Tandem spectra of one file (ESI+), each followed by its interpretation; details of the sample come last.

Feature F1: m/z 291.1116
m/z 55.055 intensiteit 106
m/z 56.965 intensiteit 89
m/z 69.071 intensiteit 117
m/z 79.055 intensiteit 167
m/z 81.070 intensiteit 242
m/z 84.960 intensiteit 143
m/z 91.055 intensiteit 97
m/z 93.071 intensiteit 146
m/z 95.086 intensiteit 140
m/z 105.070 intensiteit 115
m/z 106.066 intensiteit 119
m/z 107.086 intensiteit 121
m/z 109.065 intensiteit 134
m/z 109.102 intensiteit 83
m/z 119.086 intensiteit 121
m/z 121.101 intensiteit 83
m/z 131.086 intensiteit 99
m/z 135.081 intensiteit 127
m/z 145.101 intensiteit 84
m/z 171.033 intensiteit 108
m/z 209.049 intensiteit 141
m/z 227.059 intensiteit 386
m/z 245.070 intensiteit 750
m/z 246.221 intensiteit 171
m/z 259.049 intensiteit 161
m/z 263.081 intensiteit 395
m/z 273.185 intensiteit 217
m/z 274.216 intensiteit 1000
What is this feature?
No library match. Formula: undetermined. Neutral losses: C2H4 to 263.081, C2H6O to 245.070. Fragments with one fitting formula: 145.101 C11H13+, 135.081 C9H11O+, 131.086 C10H11+, 121.101 C9H13+, 119.086 C9H11+, 109.102 C8H13+, 109.065 C7H9O+, 107.086 C8H11+, 106.066 C7H8N+, 105.070 C8H9+, 95.086 C7H11+, 93.071 C7H9+, 91.055 C7H7+, 81.070 C6H9+, 79.055 C6H7+, 69.071 C5H9+, 55.055 C4H7+. The spectrum may be mixed. Retention time: 351 s. CE 40.

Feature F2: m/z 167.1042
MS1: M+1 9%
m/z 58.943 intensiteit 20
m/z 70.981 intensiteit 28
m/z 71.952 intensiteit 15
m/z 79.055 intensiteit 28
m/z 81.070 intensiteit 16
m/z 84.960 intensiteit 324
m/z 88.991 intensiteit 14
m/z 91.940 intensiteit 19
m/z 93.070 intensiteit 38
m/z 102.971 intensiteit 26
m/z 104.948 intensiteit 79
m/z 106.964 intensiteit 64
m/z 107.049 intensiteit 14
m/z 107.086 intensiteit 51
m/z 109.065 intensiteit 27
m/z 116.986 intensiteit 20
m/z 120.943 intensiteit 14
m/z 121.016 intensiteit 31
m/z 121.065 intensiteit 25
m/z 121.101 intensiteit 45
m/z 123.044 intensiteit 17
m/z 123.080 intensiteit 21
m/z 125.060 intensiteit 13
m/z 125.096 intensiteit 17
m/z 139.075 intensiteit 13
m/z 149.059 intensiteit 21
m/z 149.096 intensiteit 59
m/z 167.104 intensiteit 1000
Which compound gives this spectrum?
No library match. Formula: undetermined. Fragments with one fitting formula: 109.065 C7H9O+, 93.070 C7H9+. Retention time: 352 s. CE 40.

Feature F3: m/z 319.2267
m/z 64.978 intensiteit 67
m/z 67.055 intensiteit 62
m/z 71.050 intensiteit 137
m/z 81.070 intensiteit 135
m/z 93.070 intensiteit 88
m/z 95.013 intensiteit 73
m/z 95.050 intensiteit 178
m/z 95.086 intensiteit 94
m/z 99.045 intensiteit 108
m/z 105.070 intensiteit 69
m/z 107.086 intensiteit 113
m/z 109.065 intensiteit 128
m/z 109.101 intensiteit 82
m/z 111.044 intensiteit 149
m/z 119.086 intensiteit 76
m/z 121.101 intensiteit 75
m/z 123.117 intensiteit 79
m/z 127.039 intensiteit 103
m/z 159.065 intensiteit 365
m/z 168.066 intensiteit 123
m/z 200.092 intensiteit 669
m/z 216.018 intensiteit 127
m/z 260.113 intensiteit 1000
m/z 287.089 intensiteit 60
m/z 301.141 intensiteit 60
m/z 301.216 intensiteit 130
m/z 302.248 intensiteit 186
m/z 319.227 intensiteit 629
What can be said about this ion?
The ion is C20H31O3+. The spectrum may be mixed. Retention time: 352 s. CE 40.

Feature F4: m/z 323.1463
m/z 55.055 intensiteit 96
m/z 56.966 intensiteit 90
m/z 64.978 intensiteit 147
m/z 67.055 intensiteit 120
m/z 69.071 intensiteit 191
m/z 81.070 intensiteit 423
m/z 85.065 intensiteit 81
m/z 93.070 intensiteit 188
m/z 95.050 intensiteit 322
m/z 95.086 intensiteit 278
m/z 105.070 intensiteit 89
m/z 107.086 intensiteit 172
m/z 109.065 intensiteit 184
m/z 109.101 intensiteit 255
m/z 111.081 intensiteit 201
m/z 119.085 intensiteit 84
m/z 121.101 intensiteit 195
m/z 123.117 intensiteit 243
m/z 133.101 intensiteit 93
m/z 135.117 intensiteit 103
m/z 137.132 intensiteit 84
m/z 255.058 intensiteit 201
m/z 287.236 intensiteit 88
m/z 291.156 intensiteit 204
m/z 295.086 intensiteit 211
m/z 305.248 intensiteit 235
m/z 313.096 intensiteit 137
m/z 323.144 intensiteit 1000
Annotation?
Tentative composition C15H24NaO6+. Another ion of the same compound would help confirm this. (p = 0.84) The spectrum may be mixed. Retention time: 352 s. CE 40.
Peak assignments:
323.144 = C15H24NaO6+ precursor
137.132 = C10H17+
135.117 = C10H15+
133.101 = C10H13+
123.117 = C9H15+
121.101 = C9H13+
119.085 = C9H11+
111.081 = C7H11O+
109.101 = C8H13+
109.065 = C7H9O+
107.086 = C8H11+
105.070 = C8H9+
95.086 = C7H11+
95.050 = C6H7O+
93.070 = C7H9+
85.065 = C5H9O+
81.070 = C6H9+
69.071 = C5H9+
67.055 = C5H7+
55.055 = C4H7+

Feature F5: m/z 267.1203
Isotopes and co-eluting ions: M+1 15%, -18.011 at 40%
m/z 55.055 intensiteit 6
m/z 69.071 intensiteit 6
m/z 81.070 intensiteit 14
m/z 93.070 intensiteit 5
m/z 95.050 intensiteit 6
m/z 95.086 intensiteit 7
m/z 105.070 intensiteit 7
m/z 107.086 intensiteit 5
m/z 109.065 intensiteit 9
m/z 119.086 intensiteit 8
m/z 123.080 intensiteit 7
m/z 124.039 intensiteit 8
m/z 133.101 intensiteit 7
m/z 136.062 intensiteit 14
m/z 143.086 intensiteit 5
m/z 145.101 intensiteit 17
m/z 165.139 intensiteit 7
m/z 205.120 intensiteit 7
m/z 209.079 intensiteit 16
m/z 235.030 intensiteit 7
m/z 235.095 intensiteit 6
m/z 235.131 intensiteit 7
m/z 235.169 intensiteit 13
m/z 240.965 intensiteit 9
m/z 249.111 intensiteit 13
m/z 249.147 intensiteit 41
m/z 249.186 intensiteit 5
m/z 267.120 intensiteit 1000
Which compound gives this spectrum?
C12H20NaO5+; most likely C12H20O5 as [M+Na]+. No structure assigned. (p = 0.79). Retention time: 352 s. CE 40.
Peak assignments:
267.120 = C12H20NaO5+ precursor
249.111 = C12H18NaO4+ (H2O lost)
235.095 = C11H16NaO4+ (CH4O lost)
209.079 = C9H14NaO4+ (C3H6O lost)
205.120 = C11H18NaO2+ (CH2O3 lost)
145.101 = C11H13+
143.086 = C11H11+
133.101 = C10H13+
123.080 = C8H11O+
119.086 = C9H11+
109.065 = C7H9O+
107.086 = C8H11+
105.070 = C8H9+
95.086 = C7H11+
95.050 = C6H7O+
93.070 = C7H9+
81.070 = C6H9+
69.071 = C5H9+
55.055 = C4H7+

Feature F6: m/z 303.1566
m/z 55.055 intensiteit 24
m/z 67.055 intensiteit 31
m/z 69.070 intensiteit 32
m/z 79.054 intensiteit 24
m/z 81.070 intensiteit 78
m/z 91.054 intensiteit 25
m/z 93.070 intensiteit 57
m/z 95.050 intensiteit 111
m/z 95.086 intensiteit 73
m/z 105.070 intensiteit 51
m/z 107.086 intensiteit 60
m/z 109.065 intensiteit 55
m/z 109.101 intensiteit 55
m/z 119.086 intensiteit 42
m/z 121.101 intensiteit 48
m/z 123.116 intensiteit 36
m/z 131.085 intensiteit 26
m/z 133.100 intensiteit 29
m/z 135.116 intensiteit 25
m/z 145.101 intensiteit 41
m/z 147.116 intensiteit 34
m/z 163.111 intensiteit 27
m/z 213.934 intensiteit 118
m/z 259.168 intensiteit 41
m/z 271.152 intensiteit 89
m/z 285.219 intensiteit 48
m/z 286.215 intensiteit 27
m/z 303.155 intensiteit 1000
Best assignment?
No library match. Formula: undetermined. Neutral losses: CO2 to 259.168. Fragments with one fitting formula: 145.101 C11H13+, 121.101 C9H13+, 119.086 C9H11+, 109.101 C8H13+, 109.065 C7H9O+, 107.086 C8H11+, 105.070 C8H9+, 95.086 C7H11+, 95.050 C6H7O+, 93.070 C7H9+, 91.054 C7H7+, 81.070 C6H9+, 79.054 C6H7+, 69.070 C5H9+, 67.055 C5H7+, 55.055 C4H7+. The spectrum may be mixed. Retention time: 352 s. CE 40.

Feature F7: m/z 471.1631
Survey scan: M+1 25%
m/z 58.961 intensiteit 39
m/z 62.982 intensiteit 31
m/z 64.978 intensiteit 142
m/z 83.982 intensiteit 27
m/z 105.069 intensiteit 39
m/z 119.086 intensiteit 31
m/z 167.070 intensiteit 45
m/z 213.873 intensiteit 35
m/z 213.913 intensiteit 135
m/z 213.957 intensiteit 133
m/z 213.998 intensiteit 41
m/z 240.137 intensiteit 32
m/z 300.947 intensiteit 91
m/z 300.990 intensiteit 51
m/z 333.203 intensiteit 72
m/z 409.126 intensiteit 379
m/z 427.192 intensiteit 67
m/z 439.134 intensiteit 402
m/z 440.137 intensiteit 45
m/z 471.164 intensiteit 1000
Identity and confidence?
Tentative composition C23H28NaO9+. This scan alone may not settle the call. Retention time: 352 s. CE 40.

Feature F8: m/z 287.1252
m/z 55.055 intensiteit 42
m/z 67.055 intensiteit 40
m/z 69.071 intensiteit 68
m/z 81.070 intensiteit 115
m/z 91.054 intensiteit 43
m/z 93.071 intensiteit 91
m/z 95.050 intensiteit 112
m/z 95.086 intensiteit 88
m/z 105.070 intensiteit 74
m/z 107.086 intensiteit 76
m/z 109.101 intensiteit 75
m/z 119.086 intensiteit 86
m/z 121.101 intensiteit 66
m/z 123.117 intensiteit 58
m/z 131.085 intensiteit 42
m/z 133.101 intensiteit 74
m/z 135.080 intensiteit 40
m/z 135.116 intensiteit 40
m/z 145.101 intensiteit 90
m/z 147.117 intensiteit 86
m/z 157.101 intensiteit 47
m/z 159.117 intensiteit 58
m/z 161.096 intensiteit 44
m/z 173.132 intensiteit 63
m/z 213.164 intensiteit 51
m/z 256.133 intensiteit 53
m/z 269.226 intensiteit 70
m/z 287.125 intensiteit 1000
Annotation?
C15H20NaO4+; most likely C15H20O4 as [M+Na]+. No structure assigned. (p = 0.90) The spectrum may be mixed. Retention time: 352 s. CE 40.
Peak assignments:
287.125 = C15H20NaO4+ precursor
173.132 = C13H17+
161.096 = C11H13O+
159.117 = C12H15+
157.101 = C12H13+
147.117 = C11H15+
145.101 = C11H13+
135.116 = C10H15+
135.080 = C9H11O+
133.101 = C10H13+
131.085 = C10H11+
123.117 = C9H15+
121.101 = C9H13+
119.086 = C9H11+
109.101 = C8H13+
107.086 = C8H11+
105.070 = C8H9+
95.086 = C7H11+
95.050 = C6H7O+
93.071 = C7H9+
91.054 = C7H7+
81.070 = C6H9+
69.071 = C5H9+
67.055 = C5H7+
55.055 = C4H7+

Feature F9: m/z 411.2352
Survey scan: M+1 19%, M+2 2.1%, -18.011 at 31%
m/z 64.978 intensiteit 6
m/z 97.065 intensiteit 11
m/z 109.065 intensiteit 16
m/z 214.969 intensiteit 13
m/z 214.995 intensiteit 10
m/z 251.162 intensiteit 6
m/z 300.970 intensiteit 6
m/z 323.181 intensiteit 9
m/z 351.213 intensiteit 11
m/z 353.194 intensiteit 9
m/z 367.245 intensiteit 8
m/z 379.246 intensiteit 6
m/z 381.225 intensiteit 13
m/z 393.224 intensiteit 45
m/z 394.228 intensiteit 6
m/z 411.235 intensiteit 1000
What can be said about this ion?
C20H36NaO7+; most likely C20H36O7 as [M+Na]+. No structure assigned. (p = 0.80). Retention time: 353 s. CE 40.
Peak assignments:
411.235 = C20H36NaO7+ precursor
393.224 = C20H34NaO6+ (H2O lost)
381.225 = C19H34NaO6+ (CH2O lost)
367.245 = C19H36NaO5+ (CO2 lost)
353.194 = C17H30NaO6+ (C3H6O lost)
251.162 = C13H24NaO3+
109.065 = C7H9O+
97.065 = C6H9O+

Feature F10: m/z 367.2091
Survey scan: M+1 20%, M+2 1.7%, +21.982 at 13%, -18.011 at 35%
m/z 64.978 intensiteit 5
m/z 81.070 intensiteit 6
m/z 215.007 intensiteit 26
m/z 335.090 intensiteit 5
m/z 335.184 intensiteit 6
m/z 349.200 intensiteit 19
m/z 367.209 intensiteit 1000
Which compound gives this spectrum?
Tentative composition C18H32NaO6+. Retention time: 353 s. CE 40.

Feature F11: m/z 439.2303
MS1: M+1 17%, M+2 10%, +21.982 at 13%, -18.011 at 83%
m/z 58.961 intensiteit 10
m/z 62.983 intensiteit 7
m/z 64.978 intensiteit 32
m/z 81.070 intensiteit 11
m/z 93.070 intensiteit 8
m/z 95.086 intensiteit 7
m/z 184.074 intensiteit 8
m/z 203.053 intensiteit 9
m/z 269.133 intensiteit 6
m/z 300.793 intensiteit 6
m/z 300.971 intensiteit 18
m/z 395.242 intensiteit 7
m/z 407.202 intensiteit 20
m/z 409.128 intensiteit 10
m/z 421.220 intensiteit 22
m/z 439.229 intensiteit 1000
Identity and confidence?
Tentative composition C21H36NaO8+. Retention time: 353 s. CE 40.

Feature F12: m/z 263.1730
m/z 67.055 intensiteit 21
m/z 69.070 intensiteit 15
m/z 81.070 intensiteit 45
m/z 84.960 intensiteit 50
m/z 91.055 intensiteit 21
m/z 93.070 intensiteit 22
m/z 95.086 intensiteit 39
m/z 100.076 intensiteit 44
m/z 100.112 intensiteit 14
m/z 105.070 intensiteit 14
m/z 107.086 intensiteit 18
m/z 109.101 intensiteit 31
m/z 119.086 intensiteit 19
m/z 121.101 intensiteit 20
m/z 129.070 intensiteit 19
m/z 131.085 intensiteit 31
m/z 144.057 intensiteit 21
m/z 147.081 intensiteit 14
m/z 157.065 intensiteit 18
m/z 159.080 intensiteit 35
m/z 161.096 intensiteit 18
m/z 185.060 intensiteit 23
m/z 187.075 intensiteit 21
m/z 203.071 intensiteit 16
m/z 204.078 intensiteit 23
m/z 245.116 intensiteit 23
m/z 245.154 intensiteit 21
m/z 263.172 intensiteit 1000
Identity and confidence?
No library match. Formula: undetermined. Fragments with one fitting formula: 121.101 C9H13+, 109.101 C8H13+, 107.086 C8H11+, 100.112 C6H14N+, 95.086 C7H11+, 93.070 C7H9+, 81.070 C6H9+, 69.070 C5H9+, 67.055 C5H7+. The spectrum may be mixed. Retention time: 353 s. CE 40.

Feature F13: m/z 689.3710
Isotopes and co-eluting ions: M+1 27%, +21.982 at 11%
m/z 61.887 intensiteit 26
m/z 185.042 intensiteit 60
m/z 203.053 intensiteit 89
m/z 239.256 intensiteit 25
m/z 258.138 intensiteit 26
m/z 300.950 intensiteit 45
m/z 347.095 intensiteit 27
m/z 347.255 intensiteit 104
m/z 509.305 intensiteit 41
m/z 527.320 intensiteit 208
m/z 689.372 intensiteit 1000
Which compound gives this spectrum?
Tentative composition C32H58NaO14+. (p = 0.68). Retention time: 353 s. CE 40.
Peak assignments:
689.372 = C32H58NaO14+ precursor
527.320 = C26H48NaO9+
347.255 = C20H36NaO3+
347.095 = C12H20NaO10+
203.053 = C6H12NaO6+
185.042 = C6H10NaO5+

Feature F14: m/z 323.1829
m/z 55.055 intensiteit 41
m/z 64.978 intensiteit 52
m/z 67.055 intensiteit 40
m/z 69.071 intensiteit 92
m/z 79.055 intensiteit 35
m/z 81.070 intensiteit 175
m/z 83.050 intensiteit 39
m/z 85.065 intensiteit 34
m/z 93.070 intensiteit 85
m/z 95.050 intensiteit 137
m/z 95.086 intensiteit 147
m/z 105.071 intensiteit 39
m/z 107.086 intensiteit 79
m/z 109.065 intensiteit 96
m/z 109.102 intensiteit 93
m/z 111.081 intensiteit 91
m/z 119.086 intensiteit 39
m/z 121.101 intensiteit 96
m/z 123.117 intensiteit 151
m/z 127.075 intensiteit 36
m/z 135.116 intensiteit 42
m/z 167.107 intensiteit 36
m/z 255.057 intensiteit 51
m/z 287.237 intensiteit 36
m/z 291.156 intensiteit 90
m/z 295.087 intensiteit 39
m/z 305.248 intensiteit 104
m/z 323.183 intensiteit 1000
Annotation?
Tentative composition C16H28NaO5+. Another ion of the same compound would help confirm this. (p = 0.71) The spectrum may be mixed. Retention time: 353 s. CE 40.
Peak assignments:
323.183 = C16H28NaO5+ precursor
291.156 = C15H24NaO4+ (CH4O lost)
167.107 = C10H15O2+
135.116 = C10H15+
127.075 = C7H11O2+
123.117 = C9H15+
121.101 = C9H13+
119.086 = C9H11+
111.081 = C7H11O+
109.102 = C8H13+
109.065 = C7H9O+
107.086 = C8H11+
105.071 = C8H9+
95.086 = C7H11+
95.050 = C6H7O+
93.070 = C7H9+
85.065 = C5H9O+
83.050 = C5H7O+
81.070 = C6H9+
79.055 = C6H7+
69.071 = C5H9+
67.055 = C5H7+
55.055 = C4H7+

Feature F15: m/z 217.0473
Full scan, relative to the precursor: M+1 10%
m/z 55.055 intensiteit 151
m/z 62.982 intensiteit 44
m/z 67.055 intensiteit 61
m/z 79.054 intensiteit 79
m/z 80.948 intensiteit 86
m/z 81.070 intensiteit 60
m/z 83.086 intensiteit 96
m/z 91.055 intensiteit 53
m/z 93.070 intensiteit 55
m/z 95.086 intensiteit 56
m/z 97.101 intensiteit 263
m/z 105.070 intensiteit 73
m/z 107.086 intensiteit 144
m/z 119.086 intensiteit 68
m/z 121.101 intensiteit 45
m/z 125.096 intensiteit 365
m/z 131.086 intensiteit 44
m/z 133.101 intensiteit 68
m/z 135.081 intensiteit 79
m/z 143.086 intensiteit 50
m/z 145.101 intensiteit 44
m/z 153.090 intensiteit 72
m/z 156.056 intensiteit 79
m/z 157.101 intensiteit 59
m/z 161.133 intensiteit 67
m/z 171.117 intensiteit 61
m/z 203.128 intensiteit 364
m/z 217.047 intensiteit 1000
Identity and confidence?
C10H10NaO4+; most likely C10H10O4 as [M+Na]+. No structure assigned. Retention time: 353 s. CE 40.

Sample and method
Organism: Triticum aestivum
Instrument: Thermo Q Exactive HF-X Orbitrap
Strain: Zhengmai 7698
Method: positive polarity, C18
Extract: 80% methanol
Material: grain
Run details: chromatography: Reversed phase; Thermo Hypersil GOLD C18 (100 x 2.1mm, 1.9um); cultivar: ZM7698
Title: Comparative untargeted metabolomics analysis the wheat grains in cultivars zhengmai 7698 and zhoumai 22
